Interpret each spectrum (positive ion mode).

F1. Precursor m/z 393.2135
116.0716:17[C5H10NO2+] 117.0713:8[C9H9+] 120.0829:36 129.1056:12 130.0494:9[C5H8NO3+] 136.0780:41 138.0925:19[C8H12NO+] 155.1224:20 158.0664:7 159.1179:7[C12H15+] 166.0496:8[C8H8NO3+] 166.0858:34 172.0767:7[C11H10NO+] 178.0591:8 180.1029:14[C10H14NO2+] 182.1301:48[C9H16N3O+] 183.1140:100[C9H15N2O2+] 184.0854:7 184.1149:7 185.0938:8[C8H13N2O3+] 186.0871:11[C7H12N3O3+] 200.1365:31 201.1200:10 210.1226:7 217.0810:8 217.1165:7 220.0956:10[C10H12N4O2+•] 228.0978:8[C9H14N3O4+ (loss of C10H15NO)] 231.1136:14[C13H15N2O2+ (loss of C6H14N2O3)] 249.1211:12[C8H17N4O5+ (loss of C11H12)] 279.1322:9 282.1174:9 307.1477:7 318.1328:9 375.1966:10 393.2129:23[precursor]
Interpretation: Ion C19H29N4O5+, likely [M+H]+ of C19H28N4O5; structure open. Estimated probability 0.80. Retention 2.6 min.
Chance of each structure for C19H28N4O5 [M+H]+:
- Gln-Val-Phe, CC(C)C(NC(=O)C(N)CCC(N)=O)C(=O)NC(Cc1ccccc1)C(=O)O 0.15
- Phe-Gln-Val, CC(C)C(NC(=O)C(CCC(N)=O)NC(=O)C(N)Cc1ccccc1)C(=O)O 0.04
- not listed 0.81

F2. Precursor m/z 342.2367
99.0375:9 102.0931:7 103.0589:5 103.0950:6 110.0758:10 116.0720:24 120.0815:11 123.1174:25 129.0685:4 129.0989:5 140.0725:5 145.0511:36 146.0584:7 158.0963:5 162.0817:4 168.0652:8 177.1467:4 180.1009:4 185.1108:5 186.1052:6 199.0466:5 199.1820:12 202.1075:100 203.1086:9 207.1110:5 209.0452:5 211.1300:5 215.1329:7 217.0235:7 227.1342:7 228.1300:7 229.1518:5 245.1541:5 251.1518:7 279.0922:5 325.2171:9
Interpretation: Fragments with one fitting formula: 123.1174 C9H15+, 120.0815 C8H10N+, 116.0720 C5H10NO2+. Retention 2.8 min.

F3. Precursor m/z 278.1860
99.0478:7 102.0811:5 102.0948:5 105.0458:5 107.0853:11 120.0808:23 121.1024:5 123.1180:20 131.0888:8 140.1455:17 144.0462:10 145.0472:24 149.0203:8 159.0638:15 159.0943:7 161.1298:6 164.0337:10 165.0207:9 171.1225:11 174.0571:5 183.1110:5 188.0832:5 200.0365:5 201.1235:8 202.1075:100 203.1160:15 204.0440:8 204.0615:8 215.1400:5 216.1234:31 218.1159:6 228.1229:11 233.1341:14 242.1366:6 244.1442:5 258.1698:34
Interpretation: Fragments with one fitting formula: 123.1180 C9H15+, 121.1024 C9H13+, 120.0808 C8H10N+, 107.0853 C8H11+. Retention 3.0 min.

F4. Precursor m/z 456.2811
102.0912:4[C5H12NO+] 116.0715:26[C5H10NO2+] 120.0811:9[C8H10N+] 136.0808:5 141.1029:15[C7H13N2O+] 154.0627:4 155.1191:21[C8H15N2O+] 157.1019:4[C12H13+] 166.0853:5 180.0639:6 183.1130:22[C9H15N2O2+] 184.1199:8[C7H14N5O+] 200.1392:100[C9H18N3O2+] 201.1255:21[C12H15N3+•] 211.1072:7 212.0925:4 213.0909:4[C14H13O2+] 215.1418:5 228.1333:60 229.1124:8 229.1534:13 250.1152:5[C7H16N5O5+] 262.0968:6 282.1814:8[C14H24N3O3+ (loss of C7H14N2O3)] 296.1144:9[C14H18NO6+ (loss of C7H20N4)] 341.2219:5
Interpretation: Best ion formula, uncertain: C21H38N5O6+. Estimated probability 0.63. Retention 3.1 min.

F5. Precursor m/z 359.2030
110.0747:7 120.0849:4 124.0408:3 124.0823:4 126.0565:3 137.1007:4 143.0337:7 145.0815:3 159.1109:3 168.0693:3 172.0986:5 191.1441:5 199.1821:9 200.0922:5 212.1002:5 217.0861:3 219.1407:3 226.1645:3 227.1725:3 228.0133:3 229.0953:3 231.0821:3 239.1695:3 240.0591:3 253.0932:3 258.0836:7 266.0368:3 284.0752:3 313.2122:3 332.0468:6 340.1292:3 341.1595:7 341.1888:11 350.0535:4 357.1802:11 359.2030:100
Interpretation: Fragments with one fitting formula: 126.0565 C6H8NO2+, 124.0408 C6H6NO2+. Retention 3.3 min.

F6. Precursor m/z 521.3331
182.0792:10 199.1485:4[C15H19+] 199.1806:100[C11H23N2O+] 200.1812:8 201.1182:4 227.1757:28[C12H23N2O2+] 259.0730:5[C13H11N2O4+] 265.0723:4 295.1659:13[C15H23N2O4+]
Interpretation: Ion C27H45N4O6+, likely [M+H]+ of C27H44N4O6; structure open. Estimated probability 0.77. Retention 3.3 min.

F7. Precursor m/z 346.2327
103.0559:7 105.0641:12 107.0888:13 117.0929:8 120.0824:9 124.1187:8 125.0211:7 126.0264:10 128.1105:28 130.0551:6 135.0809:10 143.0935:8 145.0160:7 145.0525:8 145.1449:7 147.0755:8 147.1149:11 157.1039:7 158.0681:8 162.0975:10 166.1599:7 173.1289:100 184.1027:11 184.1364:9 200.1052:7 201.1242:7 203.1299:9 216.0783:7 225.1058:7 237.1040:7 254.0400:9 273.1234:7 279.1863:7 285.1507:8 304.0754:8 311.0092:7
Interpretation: Fragments with one fitting formula: 166.1599 C11H20N+, 145.1449 C6H17N4+. Retention 3.4 min.

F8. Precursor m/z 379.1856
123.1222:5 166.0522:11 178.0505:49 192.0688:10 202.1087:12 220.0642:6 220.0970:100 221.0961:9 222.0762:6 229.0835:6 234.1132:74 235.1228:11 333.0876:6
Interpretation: Tentative formulas, best first: C19H27N2O6+ (76% of fragment height). Retention 3.6 min.

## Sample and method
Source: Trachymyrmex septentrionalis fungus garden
Acquired on: maXis
Sample metadata: extract: dichloromethane:methanol 2:1; material: fungus garden; method: C18 reversed phase, ESI positive, maXis Q-TOF
Dataset: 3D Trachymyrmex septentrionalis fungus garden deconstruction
